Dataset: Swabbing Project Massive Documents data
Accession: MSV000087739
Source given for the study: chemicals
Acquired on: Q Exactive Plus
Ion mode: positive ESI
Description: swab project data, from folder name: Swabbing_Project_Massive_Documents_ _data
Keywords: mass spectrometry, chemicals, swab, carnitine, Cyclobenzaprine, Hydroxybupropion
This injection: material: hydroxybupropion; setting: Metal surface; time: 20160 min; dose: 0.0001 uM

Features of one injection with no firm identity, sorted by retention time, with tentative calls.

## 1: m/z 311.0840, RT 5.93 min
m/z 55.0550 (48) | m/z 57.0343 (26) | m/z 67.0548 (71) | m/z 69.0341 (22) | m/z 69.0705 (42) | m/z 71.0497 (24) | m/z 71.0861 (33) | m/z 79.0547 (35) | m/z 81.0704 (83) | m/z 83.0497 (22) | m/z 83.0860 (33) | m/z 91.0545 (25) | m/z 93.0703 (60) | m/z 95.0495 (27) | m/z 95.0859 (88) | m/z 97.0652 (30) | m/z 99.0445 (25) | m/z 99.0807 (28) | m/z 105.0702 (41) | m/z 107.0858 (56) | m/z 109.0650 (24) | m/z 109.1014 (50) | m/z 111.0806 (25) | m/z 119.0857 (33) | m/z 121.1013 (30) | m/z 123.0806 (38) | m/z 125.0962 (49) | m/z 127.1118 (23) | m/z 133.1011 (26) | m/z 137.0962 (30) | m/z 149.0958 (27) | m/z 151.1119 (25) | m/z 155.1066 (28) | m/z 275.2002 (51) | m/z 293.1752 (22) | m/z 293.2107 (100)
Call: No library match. No confident formula. By mass alone: 119.0857 C9H11+, 109.1014 C8H13+, 107.0858 C8H11+, 105.0702 C8H9+, 95.0859 C7H11+, 93.0703 C7H9+, 91.0545 C7H7+, 83.0860 C6H11+, 81.0704 C6H9+, 79.0547 C6H7+, 71.0861 C5H11+, 69.0705 C5H9+, 69.0341 C4H5O+, 67.0548 C5H7+, 57.0343 C3H5O+, 55.0550 C4H7+. Often a marker: 91.0545 (benzyl or tropylium); isomers are possible.

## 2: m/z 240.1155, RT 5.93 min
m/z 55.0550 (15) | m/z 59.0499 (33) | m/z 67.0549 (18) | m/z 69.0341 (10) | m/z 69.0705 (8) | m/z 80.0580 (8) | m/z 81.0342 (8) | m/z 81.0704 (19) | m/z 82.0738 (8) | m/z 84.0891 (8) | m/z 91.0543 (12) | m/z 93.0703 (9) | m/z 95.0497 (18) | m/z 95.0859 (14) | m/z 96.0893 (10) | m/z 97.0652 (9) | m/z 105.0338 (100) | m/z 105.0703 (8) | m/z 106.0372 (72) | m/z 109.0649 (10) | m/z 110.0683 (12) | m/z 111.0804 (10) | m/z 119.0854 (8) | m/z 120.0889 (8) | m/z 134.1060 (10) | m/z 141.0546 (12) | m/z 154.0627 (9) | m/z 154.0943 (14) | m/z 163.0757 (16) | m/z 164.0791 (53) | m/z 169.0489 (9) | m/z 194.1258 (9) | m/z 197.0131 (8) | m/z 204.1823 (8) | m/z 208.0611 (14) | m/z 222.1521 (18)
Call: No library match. No confident formula. By mass alone: 119.0854 C9H11+, 105.0703 C8H9+, 95.0859 C7H11+, 93.0703 C7H9+, 91.0543 C7H7+, 81.0704 C6H9+, 81.0342 C5H5O+, 69.0705 C5H9+, 69.0341 C4H5O+, 67.0549 C5H7+, 59.0499 C3H7O+, 55.0550 C4H7+.

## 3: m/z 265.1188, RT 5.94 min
m/z 55.0550 (32) = C4H7+ | m/z 67.0549 (59) = C5H7+ | m/z 69.0705 (28) = C5H9+ | m/z 71.0498 (34) = C4H7O+ | m/z 71.0862 (49) = C5H11+ | m/z 79.0548 (46) = C6H7+ | m/z 81.0704 (80) = C6H9+ | m/z 83.0497 (30) = C5H7O+ | m/z 85.0652 (48) = C5H9O+ | m/z 91.0547 (36) = C7H7+ | m/z 93.0703 (100) = C7H9+ | m/z 95.0495 (59) = C6H7O+ | m/z 95.0859 (73) = C7H11+ | m/z 97.0651 (29) = C6H9O+ | m/z 99.0444 (87) = C5H7O2+ | m/z 99.0807 (29) = C6H11O+ | m/z 105.0701 (50) = C8H9+ | m/z 107.0858 (63) = C8H11+ | m/z 109.0651 (57) = C7H9O+ | m/z 109.1013 (33) = C8H13+ | m/z 119.0857 (45) = C9H11+ | m/z 121.0648 (37) = C8H9O+ | m/z 121.1012 (49) | m/z 123.0805 (40) = C8H11O+ | m/z 131.0859 (33) = C10H11+ | m/z 135.0805 (50) | m/z 137.0961 (32) = C9H13O+ | m/z 145.1011 (42) = C11H13+ | m/z 147.0803 (35) = C10H11O+ | m/z 149.0960 (42) = C10H13O+ | m/z 159.1167 (30) = C12H15+ | m/z 187.1118 (33) | m/z 205.1219 (49) | m/z 207.1016 (34) = C12H15O3+ (CH2N2O lost) | m/z 247.1325 (83) | m/z 247.1685 (51)
Call: Ion formula probably C13H17N2O4+. A better scan would help confirm this. Confidence 0.85.
Possible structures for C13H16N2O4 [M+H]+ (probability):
  Phenylacetylglutamine, NC(=O)CCC(NC(=O)Cc1ccccc1)C(=O)O, p=18%
  none of these, p=82%

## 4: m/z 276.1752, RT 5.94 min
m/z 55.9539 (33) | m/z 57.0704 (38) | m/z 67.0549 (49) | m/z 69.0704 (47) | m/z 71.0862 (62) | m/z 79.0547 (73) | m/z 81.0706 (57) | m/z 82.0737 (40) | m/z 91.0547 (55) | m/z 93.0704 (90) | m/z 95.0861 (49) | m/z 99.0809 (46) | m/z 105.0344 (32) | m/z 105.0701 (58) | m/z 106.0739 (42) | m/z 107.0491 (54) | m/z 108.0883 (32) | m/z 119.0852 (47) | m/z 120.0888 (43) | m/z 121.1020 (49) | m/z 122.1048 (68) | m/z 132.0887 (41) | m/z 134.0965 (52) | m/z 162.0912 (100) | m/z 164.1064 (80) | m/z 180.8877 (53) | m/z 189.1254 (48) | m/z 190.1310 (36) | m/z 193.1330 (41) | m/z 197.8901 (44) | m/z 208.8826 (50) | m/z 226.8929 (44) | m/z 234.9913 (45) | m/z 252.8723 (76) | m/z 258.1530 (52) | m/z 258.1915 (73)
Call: Ion formula probably C20H22N+. A better scan would help confirm this.

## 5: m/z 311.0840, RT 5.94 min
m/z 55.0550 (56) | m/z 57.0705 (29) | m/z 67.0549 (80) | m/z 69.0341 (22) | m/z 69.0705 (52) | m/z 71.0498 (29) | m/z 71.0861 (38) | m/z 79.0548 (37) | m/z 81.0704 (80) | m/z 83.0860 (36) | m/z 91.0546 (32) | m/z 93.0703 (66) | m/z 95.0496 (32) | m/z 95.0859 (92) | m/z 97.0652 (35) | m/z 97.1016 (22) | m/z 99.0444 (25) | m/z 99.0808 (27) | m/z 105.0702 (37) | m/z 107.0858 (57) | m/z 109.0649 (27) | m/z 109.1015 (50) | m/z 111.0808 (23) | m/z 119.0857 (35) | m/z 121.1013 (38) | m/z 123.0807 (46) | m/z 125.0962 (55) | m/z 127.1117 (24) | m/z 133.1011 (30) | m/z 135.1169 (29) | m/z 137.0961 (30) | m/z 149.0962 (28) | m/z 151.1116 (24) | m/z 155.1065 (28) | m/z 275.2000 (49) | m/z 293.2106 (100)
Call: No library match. No confident formula. By mass alone: 119.0857 C9H11+, 109.1015 C8H13+, 107.0858 C8H11+, 105.0702 C8H9+, 97.1016 C7H13+, 95.0859 C7H11+, 93.0703 C7H9+, 91.0546 C7H7+, 83.0860 C6H11+, 81.0704 C6H9+, 79.0548 C6H7+, 71.0861 C5H11+, 71.0498 C4H7O+, 69.0705 C5H9+, 69.0341 C4H5O+, 67.0549 C5H7+, 57.0705 C4H9+, 55.0550 C4H7+. Often a marker: 91.0546 (benzyl or tropylium); isomers are possible.

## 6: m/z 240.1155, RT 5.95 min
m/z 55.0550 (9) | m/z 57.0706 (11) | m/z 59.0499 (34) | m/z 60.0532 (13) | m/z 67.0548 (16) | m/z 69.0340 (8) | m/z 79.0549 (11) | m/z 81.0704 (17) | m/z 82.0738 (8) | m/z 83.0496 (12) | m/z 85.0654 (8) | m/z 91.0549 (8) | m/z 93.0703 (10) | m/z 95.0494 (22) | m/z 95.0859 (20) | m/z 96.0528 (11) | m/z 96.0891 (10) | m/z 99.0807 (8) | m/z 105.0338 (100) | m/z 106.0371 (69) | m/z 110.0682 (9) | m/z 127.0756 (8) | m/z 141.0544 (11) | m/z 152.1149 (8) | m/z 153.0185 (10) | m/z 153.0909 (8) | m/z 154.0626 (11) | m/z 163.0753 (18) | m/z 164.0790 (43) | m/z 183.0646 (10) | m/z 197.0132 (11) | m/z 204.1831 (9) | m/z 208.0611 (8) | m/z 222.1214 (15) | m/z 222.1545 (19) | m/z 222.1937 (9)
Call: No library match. No confident formula. By mass alone: 95.0859 C7H11+, 93.0703 C7H9+, 91.0549 C7H7+, 85.0654 C5H9O+, 81.0704 C6H9+, 79.0549 C6H7+, 69.0340 C4H5O+, 67.0548 C5H7+, 59.0499 C3H7O+, 57.0706 C4H9+, 55.0550 C4H7+.

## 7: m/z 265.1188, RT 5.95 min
m/z 55.0549 (38) = C4H7+ | m/z 67.0548 (59) = C5H7+ | m/z 69.0705 (34) = C5H9+ | m/z 71.0497 (30) = C4H7O+ | m/z 71.0861 (44) = C5H11+ | m/z 79.0547 (49) = C6H7+ | m/z 81.0704 (77) = C6H9+ | m/z 85.0652 (48) = C5H9O+ | m/z 91.0546 (39) = C7H7+ | m/z 93.0703 (100) = C7H9+ | m/z 95.0494 (63) = C6H7O+ | m/z 95.0859 (80) = C7H11+ | m/z 99.0444 (79) = C5H7O2+ | m/z 99.0807 (29) = C6H11O+ | m/z 105.0702 (50) = C8H9+ | m/z 107.0859 (61) = C8H11+ | m/z 109.0651 (51) = C7H9O+ | m/z 109.1014 (28) = C8H13+ | m/z 111.0806 (27) = C7H11O+ | m/z 119.0857 (48) = C9H11+ | m/z 121.0649 (43) = C8H9O+ | m/z 121.1013 (55) | m/z 123.0805 (37) = C8H11O+ | m/z 131.0856 (36) = C10H11+ | m/z 133.1011 (28) = C10H13+ | m/z 135.0804 (45) | m/z 135.1167 (29) = C10H15+ | m/z 145.1012 (31) = C11H13+ | m/z 149.0960 (30) = C10H13O+ | m/z 159.1165 (38) = C12H15+ | m/z 161.0961 (32) = C11H13O+ | m/z 187.1114 (42) | m/z 205.1224 (47) | m/z 207.1013 (38) = C12H15O3+ (CH2N2O lost) | m/z 247.1324 (68) | m/z 247.1686 (43)
Call: Ion formula probably C13H17N2O4+. A better scan would help confirm this. Confidence 0.85.
Possible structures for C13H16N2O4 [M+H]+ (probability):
  Phenylacetylglutamine, NC(=O)CCC(NC(=O)Cc1ccccc1)C(=O)O, p=18%
  none of these, p=82%

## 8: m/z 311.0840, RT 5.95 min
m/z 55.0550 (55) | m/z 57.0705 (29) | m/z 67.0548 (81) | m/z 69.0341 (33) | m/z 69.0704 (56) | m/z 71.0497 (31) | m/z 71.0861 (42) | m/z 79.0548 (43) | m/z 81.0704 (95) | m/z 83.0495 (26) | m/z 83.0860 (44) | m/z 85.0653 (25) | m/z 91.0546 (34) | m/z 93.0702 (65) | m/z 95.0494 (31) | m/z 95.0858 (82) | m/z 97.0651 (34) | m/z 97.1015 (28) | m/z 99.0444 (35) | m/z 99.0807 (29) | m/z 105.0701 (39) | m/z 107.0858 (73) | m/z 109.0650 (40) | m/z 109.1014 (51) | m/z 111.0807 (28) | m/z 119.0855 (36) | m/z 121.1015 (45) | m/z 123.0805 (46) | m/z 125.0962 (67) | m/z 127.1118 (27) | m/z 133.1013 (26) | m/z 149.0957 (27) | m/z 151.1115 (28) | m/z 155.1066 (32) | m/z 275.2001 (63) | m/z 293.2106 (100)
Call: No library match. No confident formula. By mass alone: 119.0855 C9H11+, 109.1014 C8H13+, 107.0858 C8H11+, 105.0701 C8H9+, 97.1015 C7H13+, 95.0858 C7H11+, 93.0702 C7H9+, 91.0546 C7H7+, 83.0860 C6H11+, 81.0704 C6H9+, 79.0548 C6H7+, 71.0861 C5H11+, 71.0497 C4H7O+, 69.0704 C5H9+, 69.0341 C4H5O+, 67.0548 C5H7+, 57.0705 C4H9+, 55.0550 C4H7+. Often a marker: 91.0546 (benzyl or tropylium); isomers are possible.

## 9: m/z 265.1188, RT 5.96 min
m/z 55.0550 (42) = C4H7+ | m/z 67.0548 (54) = C5H7+ | m/z 71.0497 (35) = C4H7O+ | m/z 71.0861 (38) = C5H11+ | m/z 79.0547 (45) = C6H7+ | m/z 81.0704 (85) = C6H9+ | m/z 83.0496 (29) = C5H7O+ | m/z 85.0652 (44) = C5H9O+ | m/z 91.0546 (42) = C7H7+ | m/z 93.0703 (100) = C7H9+ | m/z 95.0495 (59) = C6H7O+ | m/z 95.0859 (68) = C7H11+ | m/z 99.0444 (89) = C5H7O2+ | m/z 99.0808 (26) = C6H11O+ | m/z 105.0701 (38) = C8H9+ | m/z 107.0858 (57) = C8H11+ | m/z 109.0650 (61) = C7H9O+ | m/z 109.1015 (29) = C8H13+ | m/z 119.0858 (45) = C9H11+ | m/z 121.0650 (37) = C8H9O+ | m/z 121.1013 (55) | m/z 123.0804 (41) = C8H11O+ | m/z 131.0854 (31) = C10H11+ | m/z 133.1013 (27) = C10H13+ | m/z 135.0806 (43) | m/z 137.0963 (29) = C9H13O+ | m/z 145.1012 (44) = C11H13+ | m/z 147.0805 (32) = C10H11O+ | m/z 149.0961 (41) = C10H13O+ | m/z 159.1167 (37) = C12H15+ | m/z 161.0959 (34) = C11H13O+ | m/z 187.1117 (36) | m/z 205.1220 (43) | m/z 207.1014 (40) = C12H15O3+ (CH2N2O lost) | m/z 247.1325 (67) | m/z 247.1689 (51)
Call: Ion formula probably C13H17N2O4+. A better scan would help confirm this. Confidence 0.85.
Possible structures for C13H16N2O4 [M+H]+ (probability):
  Phenylacetylglutamine, NC(=O)CCC(NC(=O)Cc1ccccc1)C(=O)O, p=18%
  none of these, p=82%

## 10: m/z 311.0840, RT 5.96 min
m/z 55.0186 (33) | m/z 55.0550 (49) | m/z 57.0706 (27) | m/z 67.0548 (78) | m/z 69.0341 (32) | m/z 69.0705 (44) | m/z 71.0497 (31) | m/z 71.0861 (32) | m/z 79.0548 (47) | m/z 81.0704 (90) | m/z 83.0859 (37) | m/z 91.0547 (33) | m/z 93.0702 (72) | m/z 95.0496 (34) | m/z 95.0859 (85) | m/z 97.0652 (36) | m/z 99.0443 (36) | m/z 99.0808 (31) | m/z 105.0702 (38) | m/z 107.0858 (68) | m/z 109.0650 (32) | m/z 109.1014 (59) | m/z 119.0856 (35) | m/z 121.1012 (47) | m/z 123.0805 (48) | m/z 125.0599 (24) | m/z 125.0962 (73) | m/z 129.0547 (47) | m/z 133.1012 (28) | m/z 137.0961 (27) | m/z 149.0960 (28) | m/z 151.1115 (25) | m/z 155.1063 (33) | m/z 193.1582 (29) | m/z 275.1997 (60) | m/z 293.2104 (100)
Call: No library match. No confident formula. By mass alone: 119.0856 C9H11+, 109.1014 C8H13+, 107.0858 C8H11+, 105.0702 C8H9+, 95.0859 C7H11+, 93.0702 C7H9+, 91.0547 C7H7+, 83.0859 C6H11+, 81.0704 C6H9+, 79.0548 C6H7+, 71.0861 C5H11+, 71.0497 C4H7O+, 69.0705 C5H9+, 69.0341 C4H5O+, 67.0548 C5H7+, 57.0706 C4H9+, 55.0550 C4H7+, 55.0186 C3H3O+. Often a marker: 91.0547 (benzyl or tropylium); isomers are possible.

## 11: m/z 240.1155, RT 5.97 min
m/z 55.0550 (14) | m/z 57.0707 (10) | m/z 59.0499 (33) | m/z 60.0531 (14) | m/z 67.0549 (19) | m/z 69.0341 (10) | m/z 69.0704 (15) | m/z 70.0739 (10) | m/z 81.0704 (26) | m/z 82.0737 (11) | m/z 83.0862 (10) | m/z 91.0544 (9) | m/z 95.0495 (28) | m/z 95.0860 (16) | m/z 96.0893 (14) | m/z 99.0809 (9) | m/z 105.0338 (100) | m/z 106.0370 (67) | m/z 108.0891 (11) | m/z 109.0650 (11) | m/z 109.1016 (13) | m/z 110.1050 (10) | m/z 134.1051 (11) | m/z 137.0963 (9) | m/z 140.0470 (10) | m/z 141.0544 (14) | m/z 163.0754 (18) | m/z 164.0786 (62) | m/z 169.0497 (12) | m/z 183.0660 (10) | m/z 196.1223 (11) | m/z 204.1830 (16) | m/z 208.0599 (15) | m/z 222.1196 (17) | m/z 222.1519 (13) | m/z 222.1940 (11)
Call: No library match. No confident formula. By mass alone: 109.1016 C8H13+, 95.0860 C7H11+, 91.0544 C7H7+, 83.0862 C6H11+, 81.0704 C6H9+, 69.0704 C5H9+, 69.0341 C4H5O+, 67.0549 C5H7+, 59.0499 C3H7O+, 57.0707 C4H9+, 55.0550 C4H7+.

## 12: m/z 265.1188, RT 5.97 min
m/z 55.0550 (40) = C4H7+ | m/z 57.0706 (30) = C4H9+ | m/z 67.0549 (51) = C5H7+ | m/z 69.0705 (34) = C5H9+ | m/z 71.0498 (37) = C4H7O+ | m/z 71.0861 (46) = C5H11+ | m/z 79.0547 (52) = C6H7+ | m/z 81.0704 (86) = C6H9+ | m/z 85.0652 (52) = C5H9O+ | m/z 91.0546 (37) = C7H7+ | m/z 93.0703 (100) = C7H9+ | m/z 95.0495 (63) = C6H7O+ | m/z 95.0859 (91) = C7H11+ | m/z 97.0651 (29) = C6H9O+ | m/z 99.0444 (84) = C5H7O2+ | m/z 99.0808 (39) = C6H11O+ | m/z 105.0701 (50) = C8H9+ | m/z 107.0857 (74) = C8H11+ | m/z 109.0650 (55) = C7H9O+ | m/z 109.1014 (32) = C8H13+ | m/z 119.0855 (50) = C9H11+ | m/z 121.0650 (39) = C8H9O+ | m/z 121.1013 (50) | m/z 123.0805 (45) = C8H11O+ | m/z 133.1013 (35) = C10H13+ | m/z 135.0804 (56) | m/z 137.0961 (31) = C9H13O+ | m/z 145.1010 (43) = C11H13+ | m/z 149.0959 (36) = C10H13O+ | m/z 159.1168 (34) = C12H15+ | m/z 161.0963 (32) = C11H13O+ | m/z 187.1120 (35) | m/z 205.1217 (46) | m/z 207.1010 (32) = C12H15O3+ (CH2N2O lost) | m/z 247.1320 (71) | m/z 247.1687 (74)
Call: Ion formula probably C13H17N2O4+. A better scan would help confirm this. Confidence 0.85.
Possible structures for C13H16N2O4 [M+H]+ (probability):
  Phenylacetylglutamine, NC(=O)CCC(NC(=O)Cc1ccccc1)C(=O)O, p=18%
  none of these, p=82%

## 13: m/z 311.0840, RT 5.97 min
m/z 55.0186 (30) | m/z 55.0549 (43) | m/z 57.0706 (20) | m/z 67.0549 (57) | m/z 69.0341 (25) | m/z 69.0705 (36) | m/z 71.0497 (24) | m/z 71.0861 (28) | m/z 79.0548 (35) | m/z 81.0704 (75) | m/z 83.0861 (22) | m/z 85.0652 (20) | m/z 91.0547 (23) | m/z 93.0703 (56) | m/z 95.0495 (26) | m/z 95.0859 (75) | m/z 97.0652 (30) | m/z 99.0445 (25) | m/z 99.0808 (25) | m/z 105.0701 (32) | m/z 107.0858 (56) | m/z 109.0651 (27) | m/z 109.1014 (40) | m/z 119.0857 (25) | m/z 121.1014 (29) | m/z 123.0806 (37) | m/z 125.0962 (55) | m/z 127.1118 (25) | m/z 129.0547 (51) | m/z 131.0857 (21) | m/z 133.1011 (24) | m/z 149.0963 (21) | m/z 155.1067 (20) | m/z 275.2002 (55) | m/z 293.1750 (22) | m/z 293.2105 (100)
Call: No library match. No confident formula. By mass alone: 131.0857 C10H11+, 119.0857 C9H11+, 109.1014 C8H13+, 107.0858 C8H11+, 105.0701 C8H9+, 95.0859 C7H11+, 93.0703 C7H9+, 91.0547 C7H7+, 83.0861 C6H11+, 81.0704 C6H9+, 79.0548 C6H7+, 71.0861 C5H11+, 71.0497 C4H7O+, 69.0705 C5H9+, 69.0341 C4H5O+, 67.0549 C5H7+, 57.0706 C4H9+, 55.0549 C4H7+, 55.0186 C3H3O+. Often a marker: 91.0547 (benzyl or tropylium); isomers are possible.

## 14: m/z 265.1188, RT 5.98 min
m/z 55.0549 (26) = C4H7+ | m/z 67.0549 (43) = C5H7+ | m/z 71.0498 (22) = C4H7O+ | m/z 71.0861 (34) = C5H11+ | m/z 79.0547 (24) = C6H7+ | m/z 81.0704 (52) = C6H9+ | m/z 83.0497 (19) = C5H7O+ | m/z 85.0653 (29) = C5H9O+ | m/z 91.0545 (25) = C7H7+ | m/z 93.0703 (58) = C7H9+ | m/z 95.0495 (34) = C6H7O+ | m/z 95.0859 (100) = C7H11+ | m/z 99.0444 (60) = C5H7O2+ | m/z 99.0808 (28) = C6H11O+ | m/z 105.0702 (36) = C8H9+ | m/z 107.0858 (47) = C8H11+ | m/z 109.0650 (31) = C7H9O+ | m/z 109.1014 (26) = C8H13+ | m/z 119.0856 (38) = C9H11+ | m/z 121.0649 (19) = C8H9O+ | m/z 121.1012 (32) | m/z 123.0806 (22) = C8H11O+ | m/z 131.0856 (29) = C10H11+ | m/z 135.0805 (41) | m/z 137.0959 (23) = C9H13O+ | m/z 145.1010 (25) = C11H13+ | m/z 147.0808 (19) = C10H11O+ | m/z 149.0959 (21) = C10H13O+ | m/z 159.1169 (21) = C12H15+ | m/z 161.0958 (20) = C11H13O+ | m/z 187.1116 (26) | m/z 205.1222 (32) | m/z 207.1012 (21) = C12H15O3+ (CH2N2O lost) | m/z 219.1733 (20) | m/z 247.1326 (49) | m/z 247.1688 (70)
Call: Ion formula probably C13H17N2O4+. A better scan would help confirm this. Confidence 0.85.
Possible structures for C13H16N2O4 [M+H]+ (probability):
  Phenylacetylglutamine, NC(=O)CCC(NC(=O)Cc1ccccc1)C(=O)O, p=18%
  none of these, p=82%

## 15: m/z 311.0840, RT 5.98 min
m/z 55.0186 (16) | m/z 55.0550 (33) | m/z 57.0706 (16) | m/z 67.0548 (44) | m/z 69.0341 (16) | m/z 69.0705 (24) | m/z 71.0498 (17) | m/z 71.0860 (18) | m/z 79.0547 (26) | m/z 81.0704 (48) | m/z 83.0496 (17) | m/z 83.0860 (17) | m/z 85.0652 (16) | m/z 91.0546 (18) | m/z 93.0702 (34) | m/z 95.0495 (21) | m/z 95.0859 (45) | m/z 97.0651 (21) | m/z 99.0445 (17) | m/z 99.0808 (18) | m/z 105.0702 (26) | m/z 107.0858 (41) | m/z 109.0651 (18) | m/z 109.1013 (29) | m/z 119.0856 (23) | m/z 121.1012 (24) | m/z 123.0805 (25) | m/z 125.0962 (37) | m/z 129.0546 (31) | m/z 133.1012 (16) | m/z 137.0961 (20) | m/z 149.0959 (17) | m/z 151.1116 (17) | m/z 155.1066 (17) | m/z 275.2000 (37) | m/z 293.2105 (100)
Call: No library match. No confident formula. By mass alone: 119.0856 C9H11+, 109.1013 C8H13+, 107.0858 C8H11+, 105.0702 C8H9+, 95.0859 C7H11+, 93.0702 C7H9+, 91.0546 C7H7+, 83.0860 C6H11+, 81.0704 C6H9+, 79.0547 C6H7+, 71.0860 C5H11+, 71.0498 C4H7O+, 69.0705 C5H9+, 69.0341 C4H5O+, 67.0548 C5H7+, 57.0706 C4H9+, 55.0550 C4H7+, 55.0186 C3H3O+. Often a marker: 91.0546 (benzyl or tropylium); isomers are possible.
